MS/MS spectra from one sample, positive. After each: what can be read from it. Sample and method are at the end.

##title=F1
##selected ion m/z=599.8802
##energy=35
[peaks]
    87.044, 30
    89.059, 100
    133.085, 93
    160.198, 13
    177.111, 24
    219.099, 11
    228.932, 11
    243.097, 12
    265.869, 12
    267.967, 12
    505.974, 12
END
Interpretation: Not annotated. The spectrum may be mixed. RT = 6.5 min

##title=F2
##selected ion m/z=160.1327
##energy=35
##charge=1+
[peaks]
    50.921, 13
    52.015, 14
    55.948, 12
    59.049, 78 C3H7O+
    84.080, 52 C5H10N+
    90.958, 13
    93.036, 22
    99.125, 16
    100.075, 14 C5H10NO+
    101.059, 83 C5H9O2+
    118.913, 15
    128.001, 14
    133.881, 13
    142.122, 25 C8H16NO+
    160.132, 100 C8H18NO2+ precursor
END
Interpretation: Composition C8H18NO2+; not identified further. This scan alone may not settle the call. RT = 6.6 min

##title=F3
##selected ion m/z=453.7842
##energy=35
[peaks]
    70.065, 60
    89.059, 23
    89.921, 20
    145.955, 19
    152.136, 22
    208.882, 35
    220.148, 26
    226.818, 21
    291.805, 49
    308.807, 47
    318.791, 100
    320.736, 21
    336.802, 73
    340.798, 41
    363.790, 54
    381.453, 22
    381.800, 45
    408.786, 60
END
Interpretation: Likely inorganic or metal-containing ion. RT = 6.6 min

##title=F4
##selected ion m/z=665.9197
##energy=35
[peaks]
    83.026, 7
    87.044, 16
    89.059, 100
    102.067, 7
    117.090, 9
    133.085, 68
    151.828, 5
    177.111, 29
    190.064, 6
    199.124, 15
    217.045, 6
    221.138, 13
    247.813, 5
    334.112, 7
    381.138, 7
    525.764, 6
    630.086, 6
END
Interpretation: No confident match or formula. The spectrum may be mixed. RT = 6.6 min

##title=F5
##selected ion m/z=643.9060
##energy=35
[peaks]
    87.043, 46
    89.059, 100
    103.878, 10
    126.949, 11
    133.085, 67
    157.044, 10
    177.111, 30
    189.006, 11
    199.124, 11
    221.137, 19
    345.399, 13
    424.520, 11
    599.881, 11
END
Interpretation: Not annotated. The spectrum may be mixed. RT = 6.6 min

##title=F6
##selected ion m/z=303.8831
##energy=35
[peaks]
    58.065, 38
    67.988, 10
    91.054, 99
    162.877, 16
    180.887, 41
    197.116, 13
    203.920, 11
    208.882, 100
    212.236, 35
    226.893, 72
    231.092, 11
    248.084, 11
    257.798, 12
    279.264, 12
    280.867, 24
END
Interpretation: Likely inorganic or metal-containing ion. This scan alone may not settle the call. RT = 6.6 min

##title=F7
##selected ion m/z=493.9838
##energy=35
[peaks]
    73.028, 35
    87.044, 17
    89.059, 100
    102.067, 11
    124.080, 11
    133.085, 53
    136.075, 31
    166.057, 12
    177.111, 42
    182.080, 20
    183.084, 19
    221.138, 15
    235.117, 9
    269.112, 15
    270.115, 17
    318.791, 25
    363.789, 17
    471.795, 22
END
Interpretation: Unknown. The spectrum may be mixed. RT = 6.6 min

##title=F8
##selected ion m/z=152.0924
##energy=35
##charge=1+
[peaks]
    59.928, 3
    85.076, 9 C4H9N2+
    110.059, 5 C4H6N4+•
    110.071, 31 C5H8N3+
    136.964, 4
    152.092, 100 C6H10N5+ precursor
END
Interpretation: Likely formula C6H9N5 ([M+H]+, ion C6H10N5+). RT = 6.6 min.
Structure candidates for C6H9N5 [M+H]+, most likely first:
0.15 6-cyclopropyl-1,3,5-triazine-2,4-diamine, Nc1nc(N)nc(C2CC2)n1
0.85 none of these

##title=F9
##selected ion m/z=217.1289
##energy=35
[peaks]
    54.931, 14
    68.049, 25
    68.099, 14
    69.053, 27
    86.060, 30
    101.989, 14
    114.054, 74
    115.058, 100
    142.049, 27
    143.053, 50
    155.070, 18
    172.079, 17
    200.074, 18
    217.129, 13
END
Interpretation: Ion formula probably C8H17N4O3+. This ion alone may not settle the call. Much of the strong signal is not assigned to this ion. The spectrum may be mixed. RT = 6.6 min

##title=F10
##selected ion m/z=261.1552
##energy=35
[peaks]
    68.049, 7 C4H6N+
    86.060, 15 C4H8NO+
    114.054, 100 C5H8NO2+
    142.049, 66 C6H8NO3+
    171.076, 28 C7H11N2O3+
    186.930, 7
    198.087, 11 C8H12N3O3+
    199.071, 65
    216.097, 22 C8H14N3O4+
    230.243, 6
END
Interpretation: Ion formula probably C10H21N4O4+. Likely class: Carboxylic acids and derivatives. RT = 6.6 min

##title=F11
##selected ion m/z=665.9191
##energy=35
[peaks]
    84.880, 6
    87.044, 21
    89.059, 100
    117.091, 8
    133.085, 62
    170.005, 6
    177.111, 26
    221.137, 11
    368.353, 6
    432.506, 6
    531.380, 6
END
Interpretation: Unknown. The spectrum may be mixed. RT = 6.6 min

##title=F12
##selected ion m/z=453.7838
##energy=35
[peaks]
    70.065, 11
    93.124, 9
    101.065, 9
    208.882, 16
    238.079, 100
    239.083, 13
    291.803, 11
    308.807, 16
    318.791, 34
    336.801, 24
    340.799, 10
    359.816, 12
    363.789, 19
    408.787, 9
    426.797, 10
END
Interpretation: Likely inorganic or metal-containing ion. The spectrum may be mixed. RT = 6.6 min

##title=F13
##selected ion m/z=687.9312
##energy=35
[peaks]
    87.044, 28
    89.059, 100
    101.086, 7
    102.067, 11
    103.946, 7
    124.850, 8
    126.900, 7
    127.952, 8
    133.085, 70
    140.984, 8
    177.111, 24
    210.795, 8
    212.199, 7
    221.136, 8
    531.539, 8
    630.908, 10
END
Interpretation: Not annotated. The spectrum may be mixed. RT = 6.6 min

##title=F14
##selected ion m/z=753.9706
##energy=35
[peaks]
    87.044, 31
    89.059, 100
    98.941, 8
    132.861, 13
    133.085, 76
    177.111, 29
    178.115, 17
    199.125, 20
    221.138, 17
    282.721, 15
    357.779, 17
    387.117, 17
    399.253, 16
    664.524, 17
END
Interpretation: No confident match or formula. The spectrum may be mixed. RT = 6.7 min

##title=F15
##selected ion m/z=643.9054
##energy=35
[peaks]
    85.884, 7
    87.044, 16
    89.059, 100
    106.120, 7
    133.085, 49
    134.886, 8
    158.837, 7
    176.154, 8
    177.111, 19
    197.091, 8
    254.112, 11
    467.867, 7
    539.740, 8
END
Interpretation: Unknown. The spectrum may be mixed. RT = 6.7 min

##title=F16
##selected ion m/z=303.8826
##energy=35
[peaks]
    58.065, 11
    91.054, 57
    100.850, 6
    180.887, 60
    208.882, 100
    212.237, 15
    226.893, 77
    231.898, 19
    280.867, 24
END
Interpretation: Likely inorganic or metal-containing ion. RT = 6.7 min

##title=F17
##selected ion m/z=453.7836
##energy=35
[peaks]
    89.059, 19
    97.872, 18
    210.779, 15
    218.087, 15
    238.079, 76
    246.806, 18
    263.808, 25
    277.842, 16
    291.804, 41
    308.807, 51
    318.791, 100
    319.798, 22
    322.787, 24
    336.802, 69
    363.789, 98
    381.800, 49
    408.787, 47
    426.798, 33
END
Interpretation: Likely inorganic or metal-containing ion. RT = 6.7 min

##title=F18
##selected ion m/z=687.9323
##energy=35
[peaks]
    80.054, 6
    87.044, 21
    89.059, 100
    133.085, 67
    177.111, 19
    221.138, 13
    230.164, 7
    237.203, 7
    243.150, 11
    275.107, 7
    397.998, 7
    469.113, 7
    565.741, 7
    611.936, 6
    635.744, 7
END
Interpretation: No annotation. The spectrum may be mixed. RT = 6.7 min

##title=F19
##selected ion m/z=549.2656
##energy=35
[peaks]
    73.028, 17 C3H5O2+
    73.064, 11 C4H9O+
    83.085, 6 C6H11+
    85.101, 17 C6H13+
    87.044, 13 C4H7O2+
    89.059, 100 C4H9O2+
    102.067, 10
    133.085, 60 C6H13O3+
    136.075, 27 C8H10NO+
    175.095, 6 C8H15O4+
    177.111, 28 C8H17O4+
    196.930, 6
    198.200, 7
    221.137, 15 C10H21O5+
    406.248, 6
END
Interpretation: Ion formula probably C25H37N6O8+. The spectrum may be mixed. RT = 6.7 min

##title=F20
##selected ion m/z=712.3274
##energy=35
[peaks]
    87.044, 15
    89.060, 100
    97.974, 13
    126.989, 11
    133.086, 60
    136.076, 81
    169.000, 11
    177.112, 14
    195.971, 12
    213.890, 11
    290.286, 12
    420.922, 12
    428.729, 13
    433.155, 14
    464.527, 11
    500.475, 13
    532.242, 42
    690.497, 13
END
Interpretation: Ion formula probably C34H46N7O10+. This scan alone may not settle the call. The spectrum may be mixed. RT = 6.7 min

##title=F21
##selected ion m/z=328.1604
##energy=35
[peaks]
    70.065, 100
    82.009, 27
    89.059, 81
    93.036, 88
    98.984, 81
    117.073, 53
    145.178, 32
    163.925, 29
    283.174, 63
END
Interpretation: Ion formula probably C13H22N5O5+. This scan alone may not settle the call. Much of the strong signal is not assigned to this ion. The spectrum may be mixed. RT = 6.7 min

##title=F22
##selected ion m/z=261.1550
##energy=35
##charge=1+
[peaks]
    66.089, 10
    68.049, 12 C4H6N+
    80.996, 11 C4HO2+
    86.060, 17 C4H8NO+
    114.054, 100 C5H8NO2+
    142.049, 58 C6H8NO3+
    171.076, 25 C7H11N2O3+
    199.071, 53
END
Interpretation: Ion formula probably C10H21N4O4+. Likely class: Carboxylic acids and derivatives. RT = 6.7 min

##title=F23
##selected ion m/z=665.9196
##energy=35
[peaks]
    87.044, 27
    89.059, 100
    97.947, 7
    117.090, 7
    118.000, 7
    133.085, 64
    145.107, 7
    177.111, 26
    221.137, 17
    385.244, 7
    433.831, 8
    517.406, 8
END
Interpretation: No annotation. The spectrum may be mixed. RT = 6.7 min

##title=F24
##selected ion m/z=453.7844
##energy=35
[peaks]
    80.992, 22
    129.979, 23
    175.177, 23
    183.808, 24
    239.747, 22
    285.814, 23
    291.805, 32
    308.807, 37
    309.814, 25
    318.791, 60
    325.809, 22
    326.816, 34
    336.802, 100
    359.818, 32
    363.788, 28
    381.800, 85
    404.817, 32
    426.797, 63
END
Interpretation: Likely inorganic or metal-containing ion. RT = 6.7 min

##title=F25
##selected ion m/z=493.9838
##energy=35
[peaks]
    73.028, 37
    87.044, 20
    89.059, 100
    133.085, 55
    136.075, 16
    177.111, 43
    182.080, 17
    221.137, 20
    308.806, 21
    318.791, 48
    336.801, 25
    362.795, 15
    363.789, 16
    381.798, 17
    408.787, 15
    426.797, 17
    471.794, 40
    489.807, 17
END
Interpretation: Unassigned. The spectrum may be mixed. RT = 6.8 min

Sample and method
Species: Homo sapiens
Instrument: Obitrap ID-X Tribrid
Decomposition stage: Skeletonised
Clinical group: deceased body donor
Method: HILIC, positive ESI, metabolomics
Time: 834 days post-mortem
Material: tibial bone
Dataset: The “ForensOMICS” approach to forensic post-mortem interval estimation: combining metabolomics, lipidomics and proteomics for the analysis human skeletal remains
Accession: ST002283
